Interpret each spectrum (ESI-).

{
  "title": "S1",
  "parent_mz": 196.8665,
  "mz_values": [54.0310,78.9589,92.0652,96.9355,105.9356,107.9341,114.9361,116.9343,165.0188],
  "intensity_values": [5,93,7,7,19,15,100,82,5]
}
Likely inorganic or metal-containing ion. Confidence 0.65. Retention time: 19.9 min. Collision energy 77.

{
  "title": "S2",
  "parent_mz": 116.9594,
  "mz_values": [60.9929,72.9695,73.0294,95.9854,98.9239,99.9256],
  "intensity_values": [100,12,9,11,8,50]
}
Likely inorganic or metal-containing ion. Confidence 0.80. Retention time: 20.0 min. Collision energy 77.

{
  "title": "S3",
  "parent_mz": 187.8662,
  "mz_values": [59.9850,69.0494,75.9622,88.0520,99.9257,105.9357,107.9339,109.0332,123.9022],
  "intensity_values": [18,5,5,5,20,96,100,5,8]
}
Likely inorganic or metal-containing ion. Confidence 0.80. Retention time: 20.0 min. Collision energy 77.

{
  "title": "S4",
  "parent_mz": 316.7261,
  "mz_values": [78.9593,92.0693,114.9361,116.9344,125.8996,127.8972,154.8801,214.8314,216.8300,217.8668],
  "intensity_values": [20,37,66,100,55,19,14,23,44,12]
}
Likely inorganic or metal-containing ion. Confidence 0.80. Retention time: 20.0 min. Collision energy 77.

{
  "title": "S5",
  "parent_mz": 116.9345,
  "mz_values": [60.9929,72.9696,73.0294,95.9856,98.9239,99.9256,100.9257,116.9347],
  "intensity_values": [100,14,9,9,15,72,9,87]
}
Likely inorganic or metal-containing ion. Confidence 0.80. The spectrum may be mixed. Retention time: 20.1 min. Collision energy 77.

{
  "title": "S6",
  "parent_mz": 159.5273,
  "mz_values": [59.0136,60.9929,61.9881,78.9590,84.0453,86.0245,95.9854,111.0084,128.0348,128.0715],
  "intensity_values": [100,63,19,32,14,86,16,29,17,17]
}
No confident formula. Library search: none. Retention time: 20.2 min. Collision energy 77.

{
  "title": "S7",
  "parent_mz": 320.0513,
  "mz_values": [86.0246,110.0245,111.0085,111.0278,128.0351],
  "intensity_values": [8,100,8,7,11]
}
Tentative formulas, best first: C13H10N3O7- (score 0.10, explains 92%). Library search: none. The spectrum may be mixed. Retention time: 20.2 min. Collision energy 77.

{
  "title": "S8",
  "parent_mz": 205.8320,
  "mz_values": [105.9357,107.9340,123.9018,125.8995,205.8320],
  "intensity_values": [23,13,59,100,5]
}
Likely inorganic or metal-containing ion. Confidence 0.80. Retention time: 20.2 min. Collision energy 77.

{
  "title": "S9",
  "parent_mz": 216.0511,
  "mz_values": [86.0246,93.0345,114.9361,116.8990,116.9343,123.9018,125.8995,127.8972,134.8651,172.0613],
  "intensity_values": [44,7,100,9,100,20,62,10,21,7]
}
No confident formula. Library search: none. Retention time: 20.2 min. Collision energy 77.

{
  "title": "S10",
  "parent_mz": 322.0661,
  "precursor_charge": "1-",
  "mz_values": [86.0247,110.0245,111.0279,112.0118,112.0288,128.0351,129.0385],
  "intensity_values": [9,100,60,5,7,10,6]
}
No confident formula. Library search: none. Retention time: 20.2 min. Collision energy 77.

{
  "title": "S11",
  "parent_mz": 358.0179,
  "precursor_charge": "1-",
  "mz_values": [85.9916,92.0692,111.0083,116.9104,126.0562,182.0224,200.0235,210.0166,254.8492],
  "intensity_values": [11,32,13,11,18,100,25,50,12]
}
No confident formula. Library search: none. Retention time: 20.2 min. Collision energy 77.

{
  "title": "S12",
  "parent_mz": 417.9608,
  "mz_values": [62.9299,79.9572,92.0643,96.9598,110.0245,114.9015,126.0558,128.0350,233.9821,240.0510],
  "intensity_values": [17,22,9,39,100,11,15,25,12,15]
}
Tentative formulas, best first: C8H14Cl2NO12S- (score 0.12, explains 58%). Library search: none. Retention time: 20.3 min. Collision energy 77.

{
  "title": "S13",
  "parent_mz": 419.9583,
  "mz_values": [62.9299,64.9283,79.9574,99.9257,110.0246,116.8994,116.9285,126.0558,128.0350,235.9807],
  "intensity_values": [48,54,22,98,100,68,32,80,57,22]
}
Likely inorganic or metal-containing ion. Confidence 0.65. Retention time: 20.3 min. Collision energy 77.

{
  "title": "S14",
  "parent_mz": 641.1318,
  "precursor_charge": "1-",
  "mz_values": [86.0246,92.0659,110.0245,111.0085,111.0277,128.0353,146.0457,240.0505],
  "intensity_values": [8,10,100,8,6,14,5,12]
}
Likely formula C11H15NO10 ([2M-H]-, ion C22H29N2O20-). Another ion of the same compound would help confirm this. Confidence 0.76. Retention time: 20.3 min. Collision energy 77.
Peak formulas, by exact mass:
  86.0246 = C3H4NO2-
  110.0245 = C5H4NO2-
  111.0085 = C5H3O3-
  128.0353 = C5H6NO3-
  146.0457 = C5H8NO4-
  240.0505 = C10H10NO6-

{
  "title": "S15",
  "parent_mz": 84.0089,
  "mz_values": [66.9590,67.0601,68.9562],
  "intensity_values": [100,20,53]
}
The ion is C3H2NO2-. Retention time: 20.3 min. Collision energy 77.

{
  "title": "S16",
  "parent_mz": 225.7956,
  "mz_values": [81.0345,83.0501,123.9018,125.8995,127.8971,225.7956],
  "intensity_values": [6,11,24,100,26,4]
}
No confident formula. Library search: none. Retention time: 20.3 min. Collision energy 77.

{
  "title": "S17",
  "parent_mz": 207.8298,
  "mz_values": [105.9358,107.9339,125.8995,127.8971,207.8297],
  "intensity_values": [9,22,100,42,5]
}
Likely inorganic or metal-containing ion. Confidence 0.80. Retention time: 20.3 min. Collision energy 77.

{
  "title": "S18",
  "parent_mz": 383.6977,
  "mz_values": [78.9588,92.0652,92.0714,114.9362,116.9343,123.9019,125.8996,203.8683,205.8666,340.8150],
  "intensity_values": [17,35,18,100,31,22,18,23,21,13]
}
Likely inorganic or metal-containing ion. Confidence 0.80. Retention time: 20.3 min. Collision energy 77.

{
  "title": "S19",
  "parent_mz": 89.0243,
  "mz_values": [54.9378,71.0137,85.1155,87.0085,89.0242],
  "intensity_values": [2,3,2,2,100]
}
Likely formula C3H6O3 ([M-H]-, ion C3H5O3-). Retention time: 20.3 min. Collision energy 77.

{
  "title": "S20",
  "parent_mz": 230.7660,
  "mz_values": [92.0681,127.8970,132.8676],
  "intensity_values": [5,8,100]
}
Likely inorganic or metal-containing ion. Confidence 0.80. Retention time: 20.4 min. Collision energy 77.

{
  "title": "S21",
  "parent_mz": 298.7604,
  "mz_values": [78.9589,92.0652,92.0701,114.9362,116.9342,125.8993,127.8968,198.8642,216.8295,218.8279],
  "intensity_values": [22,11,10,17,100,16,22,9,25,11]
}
Likely inorganic or metal-containing ion. Confidence 0.80. Retention time: 20.4 min. Collision energy 77.

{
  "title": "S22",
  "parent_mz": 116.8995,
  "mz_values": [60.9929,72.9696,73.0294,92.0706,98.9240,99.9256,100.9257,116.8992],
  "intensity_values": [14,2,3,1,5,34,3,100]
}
Likely inorganic or metal-containing ion. Confidence 0.80. Retention time: 20.4 min. Collision energy 77.

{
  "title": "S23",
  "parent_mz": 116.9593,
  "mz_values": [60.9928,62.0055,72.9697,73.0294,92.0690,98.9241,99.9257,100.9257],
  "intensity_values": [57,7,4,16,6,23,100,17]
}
Likely inorganic or metal-containing ion. Confidence 0.80. The spectrum may be mixed. Retention time: 20.4 min. Collision energy 77.

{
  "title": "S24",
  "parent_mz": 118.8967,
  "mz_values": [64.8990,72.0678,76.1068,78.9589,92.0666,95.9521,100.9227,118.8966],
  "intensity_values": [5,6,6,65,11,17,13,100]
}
Likely inorganic or metal-containing ion. Confidence 0.65. Retention time: 20.4 min. Collision energy 77.

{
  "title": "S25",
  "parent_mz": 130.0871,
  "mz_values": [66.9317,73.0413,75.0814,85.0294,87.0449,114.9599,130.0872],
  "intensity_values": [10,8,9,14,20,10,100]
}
Likely formula C6H13NO2 ([M-H]-, ion C6H12NO2-). Confidence 0.89. Retention time: 20.4 min. Collision energy 77.
Peak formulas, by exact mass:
  75.0814 = C4H11O- (loss of C2HNO)
  85.0294 = C4H5O2- (loss of C2H7N)
  87.0449 = C4H7O2- (loss of C2H5N)
  130.0872 = precursor

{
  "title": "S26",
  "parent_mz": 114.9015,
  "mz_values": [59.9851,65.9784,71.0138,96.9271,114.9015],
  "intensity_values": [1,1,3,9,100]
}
Likely inorganic or metal-containing ion. Confidence 0.65. Retention time: 20.4 min. Collision energy 77.

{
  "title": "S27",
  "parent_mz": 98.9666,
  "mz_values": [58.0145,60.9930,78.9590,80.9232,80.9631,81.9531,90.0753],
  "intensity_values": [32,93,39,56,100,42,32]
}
Likely inorganic or metal-containing ion. Confidence 0.80. Retention time: 20.4 min. Collision energy 77.

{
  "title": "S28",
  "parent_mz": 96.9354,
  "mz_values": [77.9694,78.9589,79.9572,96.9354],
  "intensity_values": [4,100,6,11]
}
Likely inorganic or metal-containing ion. Confidence 0.80. The spectrum may be mixed. Retention time: 20.5 min. Collision energy 77.

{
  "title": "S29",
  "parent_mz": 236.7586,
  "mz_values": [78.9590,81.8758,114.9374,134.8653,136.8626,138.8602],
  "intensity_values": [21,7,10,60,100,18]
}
Likely inorganic or metal-containing ion. Confidence 0.80. Retention time: 20.5 min. Collision energy 77.

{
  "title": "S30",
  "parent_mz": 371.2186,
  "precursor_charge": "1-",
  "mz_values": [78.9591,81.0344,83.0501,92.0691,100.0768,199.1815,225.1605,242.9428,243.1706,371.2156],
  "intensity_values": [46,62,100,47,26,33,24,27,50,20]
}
[M-H]- of C18H32N2O6; a weak lead is O=C(O)CCCCC(=O)NCCCCCCNC(=O)CCCCC(=O)O or something close to it. Confidence 0.52. Retention time: 20.5 min. Collision energy 77.
Possible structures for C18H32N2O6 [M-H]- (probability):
  O=C(O)CCCCC(=O)NCCCCCCNC(=O)CCCCC(=O)O, p=44%
  something else, p=56%
Peak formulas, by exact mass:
  81.0344 = C5H5O-
  83.0501 = C5H7O-
  100.0768 = C5H10NO-
  199.1815 = C11H23N2O-
  225.1605 = C12H21N2O2-
  243.1706 = C12H23N2O3-
  371.2156 = precursor

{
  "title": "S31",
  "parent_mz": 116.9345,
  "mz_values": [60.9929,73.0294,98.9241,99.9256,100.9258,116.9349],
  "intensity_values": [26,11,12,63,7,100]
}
Likely inorganic or metal-containing ion. Confidence 0.80. The spectrum may be mixed. Retention time: 20.5 min. Collision energy 77.

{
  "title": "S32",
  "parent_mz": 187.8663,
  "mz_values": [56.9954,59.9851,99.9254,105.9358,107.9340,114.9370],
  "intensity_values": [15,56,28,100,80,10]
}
Likely inorganic or metal-containing ion. Confidence 0.80. Retention time: 20.6 min. Collision energy 77.

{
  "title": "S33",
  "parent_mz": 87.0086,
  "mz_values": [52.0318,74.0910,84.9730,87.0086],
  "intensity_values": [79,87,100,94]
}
Best ion formula, uncertain: C3H3O3-. Some main peaks are unassigned, so the spectrum may be mixed. Retention time: 20.6 min. Collision energy 77.

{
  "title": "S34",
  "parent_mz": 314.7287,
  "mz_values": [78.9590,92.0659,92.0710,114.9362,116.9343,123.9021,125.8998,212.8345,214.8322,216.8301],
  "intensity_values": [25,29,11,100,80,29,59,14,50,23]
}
Likely inorganic or metal-containing ion. Confidence 0.80. Retention time: 20.6 min. Collision energy 77.

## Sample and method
Mass spectrometer: Thermo Q Exactive Orbitrap
Study design: Ovarian cancer cell lines OVCAR-5 and CaOV3 and their carboplatin-resistant derivatives were compared by untargeted metabolomics to find features of chemoresistance. Media-only controls, extraction blanks and pooled QCs were also run.
Method: MS/MS negative mode
Run type: pooled QC
Run details: chromatography: HILIC; SeQuant ZIC-pHILIC (150 x 4.2 mm, 5 um); material: Cultured cells
Title: Chemoresistant Cancer Cell Lines are Characterized by Migratory, Amino Acid Metabolism, Protein Catabolism and IFN1 Signalling Perturbations
Accession: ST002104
